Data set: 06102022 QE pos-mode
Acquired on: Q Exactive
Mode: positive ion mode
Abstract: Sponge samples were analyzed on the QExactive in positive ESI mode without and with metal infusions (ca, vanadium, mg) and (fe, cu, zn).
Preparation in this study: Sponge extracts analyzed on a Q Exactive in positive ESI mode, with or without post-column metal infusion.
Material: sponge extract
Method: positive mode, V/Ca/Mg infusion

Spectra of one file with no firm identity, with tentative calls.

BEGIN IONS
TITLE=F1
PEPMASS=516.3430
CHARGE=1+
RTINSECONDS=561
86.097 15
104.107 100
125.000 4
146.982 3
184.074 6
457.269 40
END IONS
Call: Likely formula C25H52NO6P ([M+Na]+, ion C25H52NNaO6P+). Likely class: Glycerophospholipids. (p = 0.98).
Peak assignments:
86.097 C5H12N+
104.107 C5H14NO+
457.269 C22H43NaO6P+ (loss of C3H9N)

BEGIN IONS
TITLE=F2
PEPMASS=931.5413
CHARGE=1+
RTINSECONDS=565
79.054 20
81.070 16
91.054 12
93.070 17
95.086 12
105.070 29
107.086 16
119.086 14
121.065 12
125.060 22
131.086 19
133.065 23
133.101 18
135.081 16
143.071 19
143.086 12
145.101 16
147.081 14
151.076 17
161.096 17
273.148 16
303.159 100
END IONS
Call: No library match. No confident formula. Small ions: 151.076 C9H11O2+, 145.101 C11H13+, 143.086 C11H11+, 143.071 C7H11O3+, 135.081 C9H11O+, 133.101 C10H13+, 131.086 C10H11+, 125.060 C7H9O2+, 121.065 C8H9O+, 119.086 C9H11+, 107.086 C8H11+, 105.070 C8H9+, 95.086 C7H11+, 93.070 C7H9+, 91.054 C7H7+, 81.070 C6H9+, 79.054 C6H7+.

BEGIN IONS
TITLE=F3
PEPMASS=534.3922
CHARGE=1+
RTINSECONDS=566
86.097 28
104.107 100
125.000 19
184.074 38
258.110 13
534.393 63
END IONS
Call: Likely formula C28H56NO6P ([M+H]+, ion C28H57NO6P+). Likely class: Glycerophospholipids. (p = 0.93).
Peak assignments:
86.097 C5H12N+
104.107 C5H14NO+
125.000 C2H6O4P+
184.074 C5H15NO4P+
258.110 C8H21NO6P+
534.393 precursor

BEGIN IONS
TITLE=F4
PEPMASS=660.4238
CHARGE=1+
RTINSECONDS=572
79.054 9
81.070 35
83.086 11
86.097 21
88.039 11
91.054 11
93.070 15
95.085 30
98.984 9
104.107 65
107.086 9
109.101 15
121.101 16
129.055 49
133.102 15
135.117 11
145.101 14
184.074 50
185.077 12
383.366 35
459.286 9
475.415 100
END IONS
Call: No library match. No confident formula. Small ions: 145.101 C11H13+, 135.117 C10H15+, 133.102 C10H13+, 129.055 C6H9O3+, 121.101 C9H13+, 109.101 C8H13+, 107.086 C8H11+, 104.107 C5H14NO+, 95.085 C7H11+, 93.070 C7H9+, 91.054 C7H7+, 88.039 C3H6NO2+, 86.097 C5H12N+, 83.086 C6H11+, 81.070 C6H9+, 79.054 C6H7+.

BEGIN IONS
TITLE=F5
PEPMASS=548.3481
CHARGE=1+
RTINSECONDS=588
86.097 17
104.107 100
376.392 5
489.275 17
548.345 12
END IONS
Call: Tentatively the lipid LPC O-18:0 (C26H56NO6P, [M+K]+). Another ion of the same compound would help confirm this. (p = 0.64).
Peak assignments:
86.097 C5H12N+
104.107 C5H14NO+
489.275 C23H47KO6P+ (loss of C3H9N)
548.345 precursor

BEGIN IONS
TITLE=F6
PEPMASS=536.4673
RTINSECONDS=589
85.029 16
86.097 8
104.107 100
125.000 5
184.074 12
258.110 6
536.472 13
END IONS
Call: Tentative composition C33H62NO4+. The call may need more than this one scan. (p = 0.68).
Peak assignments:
85.029 C4H5O2+
86.097 C5H12N+
104.107 C5H14NO+
184.074 C9H12O4+•
536.472 precursor

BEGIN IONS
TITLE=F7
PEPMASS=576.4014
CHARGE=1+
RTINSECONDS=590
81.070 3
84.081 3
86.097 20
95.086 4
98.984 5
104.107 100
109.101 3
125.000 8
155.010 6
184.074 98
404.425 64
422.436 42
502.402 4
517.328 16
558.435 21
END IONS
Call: Likely the lipid LPC 22:2 (C30H58NO7P, [M+H]+). (p = 0.75).
Peak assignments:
86.097 C5H12N+
95.086 C7H11+
98.984 H4O4P+
104.107 C5H14NO+
125.000 C2H6O4P+
155.010 C3H8O5P+
184.074 C5H15NO4P+
404.425 C28H54N+ (loss of C2H5O7P)
422.436 C28H56NO+ (loss of C2H3O6P)
502.402 C28H57NO4P+ (loss of C2H2O3)

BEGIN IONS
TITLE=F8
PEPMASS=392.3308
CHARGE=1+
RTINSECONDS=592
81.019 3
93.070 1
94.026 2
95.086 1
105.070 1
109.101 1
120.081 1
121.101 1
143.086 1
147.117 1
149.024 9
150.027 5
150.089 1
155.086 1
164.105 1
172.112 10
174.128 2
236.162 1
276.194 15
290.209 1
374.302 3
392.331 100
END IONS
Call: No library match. No confident formula. Small ions: 174.128 C12H16N+, 172.112 C12H14N+, 155.086 C12H11+, 147.117 C11H15+, 143.086 C11H11+, 121.101 C9H13+, 120.081 C8H10N+, 109.101 C8H13+, 105.070 C8H9+, 95.086 C7H11+, 93.070 C7H9+.
